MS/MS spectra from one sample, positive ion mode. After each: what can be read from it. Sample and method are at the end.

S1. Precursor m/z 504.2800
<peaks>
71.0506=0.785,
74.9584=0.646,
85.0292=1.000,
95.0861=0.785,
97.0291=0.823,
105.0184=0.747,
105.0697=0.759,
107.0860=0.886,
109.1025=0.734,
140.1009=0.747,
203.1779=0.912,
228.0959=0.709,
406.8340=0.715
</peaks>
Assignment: Composition C24H42NO10+; not identified further. Energy setting: 27.5.

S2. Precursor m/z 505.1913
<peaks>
84.0450=0.223,
89.0390=0.042 [C7H5+],
91.0547=0.226 [C7H7+],
105.0338=0.068 [C7H5O+],
105.0700=0.047 [C8H9+],
117.0337=0.166 [C8H5O+],
119.0493=0.307 [C8H7O+],
130.0499=0.257,
137.0595=0.279 [C8H9O2+],
145.0283=0.424 [C9H5O2+],
147.0442=0.121 [C9H7O2+],
147.0763=0.312,
149.0594=0.058 [C9H9O2+],
151.0751=0.202 [C9H11O2+],
161.0597=0.079 [C10H9O2+],
163.0392=0.048 [C9H7O3+],
175.0753=0.061 [C11H11O2+],
177.0545=1.000 [C10H9O3+],
179.0701=0.166 [C10H11O3+],
205.0865=0.045 [C12H13O3+],
309.1108=0.055,
339.1068=0.063 [C16H19O8+]
</peaks>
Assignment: Ion formula probably C22H33O13+. Confidence 0.84. Energy setting: 27.5.
Possible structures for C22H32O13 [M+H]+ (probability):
COc1ccc(C=CC(=O)OCC2OC(OCC(O)C(O)C(O)C(C)O)C(O)C(O)C2O)cc1O, p=14%
not listed, p=86%

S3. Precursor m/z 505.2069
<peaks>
91.0547=0.345 [C7H7+],
95.0496=0.572 [C6H7O+],
99.0447=0.142 [C5H7O2+],
103.0546=0.522 [C8H7+],
105.0701=0.118 [C8H9+],
107.0495=0.392 [C7H7O+],
119.0494=0.600 [C8H7O+],
121.0653=0.111 [C8H9O+],
123.0442=0.967 [C7H7O2+],
127.0392=0.157 [C6H7O3+],
131.0492=0.926 [C9H7O+],
133.0650=0.151 [C9H9O+],
137.0596=0.251 [C8H9O2+],
147.0441=0.350 [C9H7O2+],
161.0597=0.523 [C10H9O2+],
161.0960=0.210 [C11H13O+],
163.0753=0.401 [C10H11O2+],
165.0549=0.629 [C9H9O3+],
167.0704=0.107 [C9H11O3+],
179.0703=0.305 [C10H11O3+],
180.0780=0.228 [C10H12O3+•],
181.0495=0.124 [C9H9O4+],
181.0863=0.109 [C10H13O3+],
189.0909=1.000 [C12H13O2+],
207.1016=0.466 [C12H15O3+],
221.0596=0.174 [C15H9O2+],
221.0806=0.179 [C12H13O4+],
249.0546=0.209 [C16H9O3+],
277.0481=0.143,
279.0655=0.114,
281.0431=0.109,
295.0603=0.450,
313.0709=0.122 [C17H13O6+],
315.1227=0.147 [C18H19O5+],
323.0544=0.396,
343.1530=0.162
</peaks>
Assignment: Ion formula probably C26H33O10+. Confidence 0.63. Energy setting: 27.5.

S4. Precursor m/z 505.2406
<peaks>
223.0941=0.889 [C10H16NaO4+],
247.0941=0.183 [C12H16NaO4+],
305.1358=1.000 [C15H22NaO5+],
505.2358=0.156 [precursor]
</peaks>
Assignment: Ion formula probably C25H38NaO9+. Confidence 0.64. Energy setting: 27.5.

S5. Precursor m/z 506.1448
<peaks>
89.0391=0.113 [C7H5+],
107.0494=0.399 [C7H7O+],
117.0337=0.102 [C8H5O+],
132.0444=0.150 [C8H6NO+],
133.0522=0.162 [C8H7NO+•],
135.0440=0.218 [C8H7O2+],
145.0283=0.129 [C9H5O2+],
147.0440=0.052 [C9H7O2+],
148.0392=0.041 [C8H6NO2+],
163.0389=1.000 [C9H7O3+],
176.0703=0.103 [C10H10NO2+],
254.0806=0.047 [C15H12NO3+],
265.0723=0.040,
266.0808=0.042 [C16H12NO3+],
280.0966=0.053 [C17H14NO3+],
282.1122=0.088 [C17H16NO3+],
284.0914=0.241 [C16H14NO4+],
293.0676=0.075,
298.1071=0.175 [C17H16NO4+],
308.0916=0.080 [C18H14NO4+],
326.1018=0.353 [C18H16NO5+],
344.1124=0.312 [C18H18NO6+]
</peaks>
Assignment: Ion formula probably C27H24NO9+. Confidence 0.83. Energy setting: 27.5.

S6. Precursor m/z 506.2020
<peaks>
89.0392=0.100 [C7H5+],
91.0548=0.054 [C7H7+],
117.0338=0.091 [C8H5O+],
119.0493=0.085 [C8H7O+],
131.0491=0.042 [C9H7O+],
135.0440=0.211 [C8H7O2+],
145.0281=0.152 [C9H5O2+],
147.0439=0.426 [C9H7O2+],
163.0389=1.000 [C9H7O3+],
164.0422=0.075,
166.0861=0.050 [C9H12NO2+],
213.0907=0.057 [C14H13O2+],
253.1089=0.043,
254.1129=0.055,
255.1158=0.053,
279.1223=0.100 [C15H19O5+]
</peaks>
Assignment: Ion formula probably C25H32NO10+. Confidence 0.62. Energy setting: 27.5.

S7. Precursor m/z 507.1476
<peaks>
265.0681=1.000 [C9H9N6O4+]
</peaks>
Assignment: Ion formula probably C24H20N8NaO4+. Confidence 0.79. Energy setting: 27.5.

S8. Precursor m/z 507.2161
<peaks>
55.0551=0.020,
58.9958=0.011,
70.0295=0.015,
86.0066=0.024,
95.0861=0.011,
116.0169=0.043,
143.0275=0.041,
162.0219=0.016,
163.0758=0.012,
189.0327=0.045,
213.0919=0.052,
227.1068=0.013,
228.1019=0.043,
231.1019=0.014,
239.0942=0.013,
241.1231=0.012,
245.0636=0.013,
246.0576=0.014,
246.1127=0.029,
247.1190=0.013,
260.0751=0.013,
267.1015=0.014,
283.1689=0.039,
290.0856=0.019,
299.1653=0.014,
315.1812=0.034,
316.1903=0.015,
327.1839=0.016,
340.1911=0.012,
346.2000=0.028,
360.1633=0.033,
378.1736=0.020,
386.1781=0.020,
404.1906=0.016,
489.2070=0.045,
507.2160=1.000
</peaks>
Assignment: Tentative formulas, best first: C25H35N2O7S+ 0.80. Assuming C25H35N2O7S+: assigned ions: 489.2070 C25H33N2O6S+, 404.1906 C22H30NO4S+, 386.1781 C22H28NO3S+, 378.1736 C20H28NO4S+, 360.1633 C20H26NO3S+, 340.1911 C21H26NO3+, 316.1903 C19H26NO3+, 315.1812 C16H27O6+, 299.1653 C19H23O3+, 290.0856 C15H16NO3S+, 260.0751 C14H14NO2S+, 246.1127 C14H16NO3+, 245.0636 C14H13O2S+, 241.1231 C16H17O2+, 231.1019 C14H15O3+, 228.1019 C14H14NO2+, 213.0919 C14H13O2+, 189.0327 C6H9N2O3S+, 163.0758 C10H11O2+, 162.0219 C5H8NO3S+, 143.0275 C5H7N2OS+, 116.0169 C4H6NOS+, 95.0861 C7H11+, 86.0066 C3H4NS+, 70.0295 C3H4NO+, 58.9958 C2H3S+, 55.0551 C4H7+. Losses from the precursor: H2O to 489.2070, C5H7NO3 to 378.1736. Energy setting: 27.5.

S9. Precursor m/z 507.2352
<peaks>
241.0833=0.212 [C13H14NaO3+],
305.1147=1.000 [C18H18NaO3+],
306.1185=0.041,
507.2344=0.834 [precursor]
</peaks>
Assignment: Ion formula probably C28H36NaO7+. Confidence 0.64. Energy setting: 27.5.

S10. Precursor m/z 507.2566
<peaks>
141.0520=0.070 [C5H10NaO3+],
241.1045=1.000 [C10H18NaO5+],
289.1407=0.344 [C15H22NaO4+],
507.2616=0.306 [precursor]
</peaks>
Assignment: Ion formula probably C25H40NaO9+. Confidence 0.60. Energy setting: 27.5.
Possible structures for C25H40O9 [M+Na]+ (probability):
CC1CCC2C(C)C(OCCCCCCOC(=O)CCC(=O)O)OC3OC4(C)CCC1C32OO4, p=14%
COC(=O)CCC(=O)OCCCCCOC1OC2OC3(C)CCC4C(C)CCC(C1C)C24OO3, p=4%
not listed, p=82%

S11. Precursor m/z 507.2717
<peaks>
55.0551=0.129 [C4H7+],
57.0342=0.080 [C3H5O+],
57.0706=0.065 [C4H9+],
67.0549=0.536 [C5H7+],
69.0706=0.172 [C5H9+],
79.0548=0.387 [C6H7+],
81.0705=0.503 [C6H9+],
83.0862=0.076 [C6H11+],
91.0546=0.229 [C7H7+],
93.0704=0.386 [C7H9+],
95.0496=0.085 [C6H7O+],
95.0859=0.367 [C7H11+],
98.9846=0.584 [H4O4P+],
105.0701=0.178 [C8H9+],
107.0854=0.237 [C8H11+],
109.1015=0.157 [C8H13+],
119.0857=0.125 [C9H11+],
121.1015=0.204 [C9H13+],
123.1170=0.088 [C9H15+],
131.0855=0.096 [C10H11+],
133.1010=0.084 [C10H13+],
135.1166=0.118 [C10H15+],
145.1009=0.080 [C11H13+],
147.1166=0.103 [C11H15+],
149.1329=0.109 [C11H17+],
155.0103=0.177 [C3H8O5P+],
161.1324=0.073 [C12H17+],
173.0212=0.107 [C3H10O6P+],
184.0740=0.055,
219.1750=0.092 [C15H23O+],
221.1535=0.112 [C14H21O2+],
228.2320=0.100,
243.2122=0.089,
261.2211=0.148 [C18H29O+],
317.2469=0.124 [C21H33O2+],
335.2575=1.000 [C21H35O3+]
</peaks>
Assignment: Probably LPG 18:3, C24H43O9P, as [M+H]+. Confidence 0.89. Energy setting: 27.5.

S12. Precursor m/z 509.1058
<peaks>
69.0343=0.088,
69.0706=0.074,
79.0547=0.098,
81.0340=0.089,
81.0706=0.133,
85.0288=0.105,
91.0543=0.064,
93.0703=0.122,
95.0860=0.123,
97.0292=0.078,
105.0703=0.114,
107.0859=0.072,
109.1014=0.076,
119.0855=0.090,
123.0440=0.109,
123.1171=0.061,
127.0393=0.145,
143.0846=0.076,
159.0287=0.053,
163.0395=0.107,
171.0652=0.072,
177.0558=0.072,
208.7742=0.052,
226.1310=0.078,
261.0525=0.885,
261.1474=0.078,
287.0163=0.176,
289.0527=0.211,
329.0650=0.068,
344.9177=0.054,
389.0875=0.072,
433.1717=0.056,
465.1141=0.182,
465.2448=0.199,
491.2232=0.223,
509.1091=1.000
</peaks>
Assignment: Fragments with one fitting formula: 127.0393 C6H7O3+, 123.1171 C9H15+, 123.0440 C7H7O2+, 119.0855 C9H11+, 109.1014 C8H13+, 107.0859 C8H11+, 105.0703 C8H9+, 95.0860 C7H11+, 93.0703 C7H9+, 91.0543 C7H7+, 85.0288 C4H5O2+, 81.0340 C5H5O+, 79.0547 C6H7+. Energy setting: 27.5.

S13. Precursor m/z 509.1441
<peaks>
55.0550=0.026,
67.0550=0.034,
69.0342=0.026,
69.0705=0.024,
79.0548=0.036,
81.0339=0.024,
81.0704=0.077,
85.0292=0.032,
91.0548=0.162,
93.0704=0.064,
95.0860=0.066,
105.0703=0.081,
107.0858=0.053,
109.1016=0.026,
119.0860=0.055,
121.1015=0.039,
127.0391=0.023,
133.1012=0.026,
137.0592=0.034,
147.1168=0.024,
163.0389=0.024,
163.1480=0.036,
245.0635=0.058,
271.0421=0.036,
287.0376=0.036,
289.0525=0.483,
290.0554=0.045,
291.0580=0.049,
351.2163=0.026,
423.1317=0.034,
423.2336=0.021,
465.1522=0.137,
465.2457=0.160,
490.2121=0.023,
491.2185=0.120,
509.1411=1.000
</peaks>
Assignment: Fragments with one fitting formula: 163.1480 C12H19+, 147.1168 C11H15+, 133.1012 C10H13+, 121.1015 C9H13+, 119.0860 C9H11+, 109.1016 C8H13+, 107.0858 C8H11+, 105.0703 C8H9+, 95.0860 C7H11+, 93.0704 C7H9+, 91.0548 C7H7+, 81.0704 C6H9+, 81.0339 C5H5O+, 79.0548 C6H7+. Energy setting: 27.5.

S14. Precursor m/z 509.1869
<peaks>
140.0469=0.067,
171.0647=0.041 [C8H11O4+],
181.0495=1.000 [C9H9O4+],
199.0598=0.046 [C9H11O5+],
343.1011=0.043
</peaks>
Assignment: Ion formula probably C21H33O14+. Confidence 0.71. Energy setting: 27.5.

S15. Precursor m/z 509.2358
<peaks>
54.0228=0.013,
55.0550=0.020 [C4H7+],
56.9654=0.017,
81.0706=0.024 [C6H9+],
89.0393=0.021 [C7H5+],
117.0340=0.017 [C8H5O+],
119.0859=0.017 [C9H11+],
135.0441=0.035 [C8H7O2+],
141.1844=0.016,
163.0391=0.055 [C9H7O3+],
218.7656=0.014,
218.9961=0.027,
237.0069=0.177,
245.0633=0.016 [C8H14NaO7+],
255.0179=0.043,
271.0407=0.022,
289.0528=0.042 [C9H14NaO9+],
292.9127=0.015,
302.3293=0.015,
305.0701=0.033,
347.1085=0.023,
376.8036=0.016,
423.2356=0.055 [C21H36NaO7+ (C3H2O3 lost)],
449.8793=0.018,
465.2452=0.209 [C23H38NaO8+ (CO2 lost)],
491.2238=0.016,
509.2352=1.000 [precursor]
</peaks>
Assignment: Ion formula probably C24H38NaO10+. Confidence 0.81. Energy setting: 27.5.

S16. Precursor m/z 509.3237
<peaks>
70.0654=0.006,
149.0235=0.011 [C8H5O3+],
193.0507=0.008 [C10H9O4+],
237.0761=0.011 [C12H13O5+],
264.3117=0.005,
460.8427=0.005,
465.3338=0.077 [C29H46NaO3+ (CO2 lost)],
472.7968=0.005,
509.3237=1.000 [precursor]
</peaks>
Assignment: Ion formula probably C30H46NaO5+. Confidence 0.74. Energy setting: 27.5.
